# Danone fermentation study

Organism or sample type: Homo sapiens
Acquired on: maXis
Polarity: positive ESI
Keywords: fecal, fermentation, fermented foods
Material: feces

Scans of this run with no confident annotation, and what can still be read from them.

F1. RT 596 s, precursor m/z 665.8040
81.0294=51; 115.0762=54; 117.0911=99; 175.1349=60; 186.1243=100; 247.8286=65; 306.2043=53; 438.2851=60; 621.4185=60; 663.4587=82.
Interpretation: Likely inorganic or metal-containing ion. A better scan would help confirm this.

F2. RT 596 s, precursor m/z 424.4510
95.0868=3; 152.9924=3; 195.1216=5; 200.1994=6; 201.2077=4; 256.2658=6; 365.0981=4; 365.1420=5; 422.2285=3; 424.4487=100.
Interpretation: Ion formula probably C28H58NO+.

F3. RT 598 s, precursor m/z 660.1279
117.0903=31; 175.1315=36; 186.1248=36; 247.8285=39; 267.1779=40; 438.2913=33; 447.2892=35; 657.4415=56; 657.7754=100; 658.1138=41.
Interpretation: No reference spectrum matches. No confident formula.

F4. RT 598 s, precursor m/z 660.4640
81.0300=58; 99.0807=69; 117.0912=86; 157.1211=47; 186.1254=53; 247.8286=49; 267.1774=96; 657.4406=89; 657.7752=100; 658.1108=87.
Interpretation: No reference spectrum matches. No confident formula. Fragments with one fitting formula: 117.0912 C6H13O2+, 99.0807 C6H11O+.

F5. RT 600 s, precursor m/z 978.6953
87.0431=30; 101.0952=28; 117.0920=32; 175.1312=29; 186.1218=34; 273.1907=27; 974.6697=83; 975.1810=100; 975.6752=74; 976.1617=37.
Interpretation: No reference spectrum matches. No confident formula. Fragments with one fitting formula: 87.0431 C4H7O2+.

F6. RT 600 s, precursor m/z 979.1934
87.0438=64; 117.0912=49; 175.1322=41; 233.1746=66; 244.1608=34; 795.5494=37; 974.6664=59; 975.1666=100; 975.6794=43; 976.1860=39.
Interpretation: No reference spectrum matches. No confident formula. Fragments with one fitting formula: 117.0912 C6H13O2+, 87.0438 C4H7O2+.

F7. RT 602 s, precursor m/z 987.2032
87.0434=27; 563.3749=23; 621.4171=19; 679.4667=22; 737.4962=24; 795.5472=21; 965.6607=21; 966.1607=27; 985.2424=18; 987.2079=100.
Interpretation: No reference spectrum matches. No confident formula. Fragments with one fitting formula: 87.0434 C4H7O2+.

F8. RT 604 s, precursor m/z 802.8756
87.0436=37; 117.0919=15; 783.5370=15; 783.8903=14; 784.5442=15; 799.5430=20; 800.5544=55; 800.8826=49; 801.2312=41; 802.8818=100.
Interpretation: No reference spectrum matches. No confident formula. Fragments with one fitting formula: 87.0436 C4H7O2+.

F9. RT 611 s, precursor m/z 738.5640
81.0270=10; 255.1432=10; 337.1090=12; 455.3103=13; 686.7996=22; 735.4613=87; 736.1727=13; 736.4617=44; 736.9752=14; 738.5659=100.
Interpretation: Composition C44H77NNaO6+; not identified further. This ion alone may not settle the call.

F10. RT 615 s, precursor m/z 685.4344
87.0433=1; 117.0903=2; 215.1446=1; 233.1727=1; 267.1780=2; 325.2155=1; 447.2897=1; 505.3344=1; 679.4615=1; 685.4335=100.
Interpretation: Ion formula probably C42H63NaO4P+. This ion alone may not settle the call.

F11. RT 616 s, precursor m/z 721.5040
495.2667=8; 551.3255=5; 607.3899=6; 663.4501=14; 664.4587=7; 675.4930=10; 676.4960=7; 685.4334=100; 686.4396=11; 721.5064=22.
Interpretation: Ion formula probably C44H70N2O4P+. This ion alone may not settle the call. Much of the strong signal is not assigned to this ion.

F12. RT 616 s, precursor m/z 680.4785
327.0757=30 [C18H16O4P+]; 337.1031=44; 365.1349=84; 366.1398=28; 439.2015=47 [C26H32O4P+]; 495.2648=63 [C30H40O4P+ (loss of C12H27N)]; 551.3284=66 [C34H48O4P+ (loss of C8H19N)]; 607.3937=36 [C38H56O4P+ (loss of C4H11N)]; 663.4524=100 [C42H64O4P+ (loss of NH3)]; 664.4556=56.
Interpretation: Likely Tris(2,4-di-tert-butylphenyl)phosphate, CC(C)(C)c1ccc(OP(=O)(Oc2ccc(C(C)(C)C)cc2C(C)(C)C)Oc2ccc(C(C)(C)C)cc2C(C)(C)C)c(C(C)(C)C)c1 (C42H63O4P, [M+NH4]+). Class: Organic phosphoric acids and derivatives.
Structure candidates for C42H63O4P [M+NH4]+, most likely first: Tris(2,4-di-tert-butylphenyl)phosphate, CC(C)(C)c1ccc(OP(=O)(Oc2ccc(C(C)(C)C)cc2C(C)(C)C)Oc2ccc(C(C)(C)C)cc2C(C)(C)C)c(C(C)(C)C)c1 (0.78); something else (0.22)

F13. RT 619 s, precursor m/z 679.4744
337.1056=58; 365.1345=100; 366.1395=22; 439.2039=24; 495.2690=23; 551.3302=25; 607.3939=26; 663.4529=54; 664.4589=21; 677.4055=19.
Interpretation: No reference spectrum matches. No confident formula.

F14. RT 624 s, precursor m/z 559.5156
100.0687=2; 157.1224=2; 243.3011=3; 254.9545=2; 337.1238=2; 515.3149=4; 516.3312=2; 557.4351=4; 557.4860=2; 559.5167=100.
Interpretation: Composition C34H68N2NaO2+; not identified further. This ion alone may not settle the call.

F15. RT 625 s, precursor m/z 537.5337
281.2901=18; 282.2782=100 [C18H36NO+]; 283.2828=27; 299.3093=11; 537.5368=39 [C34H69N2O2+ precursor].
Interpretation: [M+H]+ of C34H68N2O2; a weak lead is N-[2-(hexadecanoylamino)ethyl]hexadecanamide, CCCCCCCCCCCCCCCC(=O)NCCNC(=O)CCCCCCCCCCCCCCC or something close to it. A better scan would help confirm this.
Structure candidates for C34H68N2O2 [M+H]+, most likely first: N-[2-(hexadecanoylamino)ethyl]hexadecanamide, CCCCCCCCCCCCCCCC(=O)NCCNC(=O)CCCCCCCCCCCCCCC (0.70); something else (0.30)

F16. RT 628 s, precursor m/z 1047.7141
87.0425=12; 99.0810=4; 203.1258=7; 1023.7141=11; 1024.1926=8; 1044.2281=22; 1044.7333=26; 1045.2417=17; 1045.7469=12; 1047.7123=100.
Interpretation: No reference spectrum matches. No confident formula. Fragments with one fitting formula: 99.0810 C6H11O+.

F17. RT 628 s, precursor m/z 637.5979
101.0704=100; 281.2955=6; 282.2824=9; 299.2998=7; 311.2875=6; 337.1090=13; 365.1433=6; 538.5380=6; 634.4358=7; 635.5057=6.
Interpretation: Likely inorganic or metal-containing ion. A better scan would help confirm this.

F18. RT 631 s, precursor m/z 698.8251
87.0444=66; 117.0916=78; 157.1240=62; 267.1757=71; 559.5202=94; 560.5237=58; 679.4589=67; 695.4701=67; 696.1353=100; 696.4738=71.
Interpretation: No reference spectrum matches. No confident formula. Fragments with one fitting formula: 117.0916 C6H13O2+, 87.0444 C4H7O2+.

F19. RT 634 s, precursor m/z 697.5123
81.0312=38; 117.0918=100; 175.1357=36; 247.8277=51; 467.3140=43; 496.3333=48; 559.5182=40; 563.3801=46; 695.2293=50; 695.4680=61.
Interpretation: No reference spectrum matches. No confident formula. Fragments with one fitting formula: 117.0918 C6H13O2+.

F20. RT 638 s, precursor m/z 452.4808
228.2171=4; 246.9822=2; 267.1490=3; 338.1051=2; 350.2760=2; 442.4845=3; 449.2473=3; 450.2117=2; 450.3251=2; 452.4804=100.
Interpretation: Ion formula probably C30H62NO+. A better scan would help confirm this.

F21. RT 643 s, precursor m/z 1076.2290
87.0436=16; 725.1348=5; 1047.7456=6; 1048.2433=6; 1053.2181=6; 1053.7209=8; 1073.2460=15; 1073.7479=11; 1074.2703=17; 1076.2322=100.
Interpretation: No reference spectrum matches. No confident formula. Fragments with one fitting formula: 87.0436 C4H7O2+.

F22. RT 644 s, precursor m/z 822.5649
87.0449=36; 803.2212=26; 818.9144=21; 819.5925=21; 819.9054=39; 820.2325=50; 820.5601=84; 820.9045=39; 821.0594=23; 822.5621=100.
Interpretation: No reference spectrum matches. No confident formula. Fragments with one fitting formula: 87.0449 C4H7O2+.

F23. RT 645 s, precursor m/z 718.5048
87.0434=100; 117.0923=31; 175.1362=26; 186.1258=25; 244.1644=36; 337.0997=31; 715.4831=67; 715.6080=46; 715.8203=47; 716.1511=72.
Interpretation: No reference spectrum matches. No confident formula. Fragments with one fitting formula: 87.0434 C4H7O2+.

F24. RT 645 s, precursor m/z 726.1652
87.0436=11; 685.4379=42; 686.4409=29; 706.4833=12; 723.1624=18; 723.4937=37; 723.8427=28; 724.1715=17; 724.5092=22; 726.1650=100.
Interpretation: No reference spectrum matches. No confident formula. Fragments with one fitting formula: 87.0436 C4H7O2+.

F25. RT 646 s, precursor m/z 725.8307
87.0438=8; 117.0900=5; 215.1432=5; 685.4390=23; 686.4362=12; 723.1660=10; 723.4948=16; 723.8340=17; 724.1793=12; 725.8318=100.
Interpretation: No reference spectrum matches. No confident formula. Fragments with one fitting formula: 87.0438 C4H7O2+.

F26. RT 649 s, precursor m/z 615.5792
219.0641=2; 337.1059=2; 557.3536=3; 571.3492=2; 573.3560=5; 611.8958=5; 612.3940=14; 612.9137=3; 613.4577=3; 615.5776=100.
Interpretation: Ion formula probably C38H76N2NaO2+. This ion alone may not settle the call.

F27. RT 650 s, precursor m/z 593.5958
157.1309=8; 309.3244=25 [C20H41N2+]; 310.3095=100 [C20H40NO+]; 311.3105=22; 327.3396=28; 328.3436=10; 590.0432=12; 591.4029=22; 591.9200=9; 593.5999=53 [C38H77N2O2+ precursor].
Interpretation: Likely formula C38H76N2O2 ([M+H]+, ion C38H77N2O2+). Class: Fatty Acyls.
Structure candidates for C38H76N2O2 [M+H]+, most likely first: CCCCCCCCCCCCCCCCCC(=O)NCCNC(=O)CCCCCCCCCCCCCCCCC (0.43); CC(C)CCCCCCCCCCCCCCC(=O)NCCNC(=O)CCCCCCCCCCCCCCC(C)C (0.09); something else (0.48)

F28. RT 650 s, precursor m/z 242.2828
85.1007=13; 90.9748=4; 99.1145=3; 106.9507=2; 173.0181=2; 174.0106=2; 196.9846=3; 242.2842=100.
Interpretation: Ion formula probably C16H36N+.

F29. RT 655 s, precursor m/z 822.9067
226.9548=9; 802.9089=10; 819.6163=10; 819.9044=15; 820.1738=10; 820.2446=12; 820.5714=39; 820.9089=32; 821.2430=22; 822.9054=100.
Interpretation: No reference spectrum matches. No confident formula.

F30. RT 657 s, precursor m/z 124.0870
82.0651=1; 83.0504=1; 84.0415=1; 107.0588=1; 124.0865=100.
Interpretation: Composition C6H10N3+; not identified further. A better scan would help confirm this.

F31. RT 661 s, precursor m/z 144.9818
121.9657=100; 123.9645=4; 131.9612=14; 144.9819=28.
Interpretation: Likely inorganic or metal-containing ion.

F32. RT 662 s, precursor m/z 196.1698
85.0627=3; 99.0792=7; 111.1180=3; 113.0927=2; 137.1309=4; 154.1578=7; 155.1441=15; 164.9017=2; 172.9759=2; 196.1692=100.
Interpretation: Composition C12H22NO+; not identified further. A better scan would help confirm this.

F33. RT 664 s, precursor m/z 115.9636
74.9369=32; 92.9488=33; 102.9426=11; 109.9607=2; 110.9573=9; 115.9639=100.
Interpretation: Likely inorganic or metal-containing ion.

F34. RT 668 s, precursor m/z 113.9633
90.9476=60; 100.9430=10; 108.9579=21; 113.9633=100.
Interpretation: Likely inorganic or metal-containing ion.
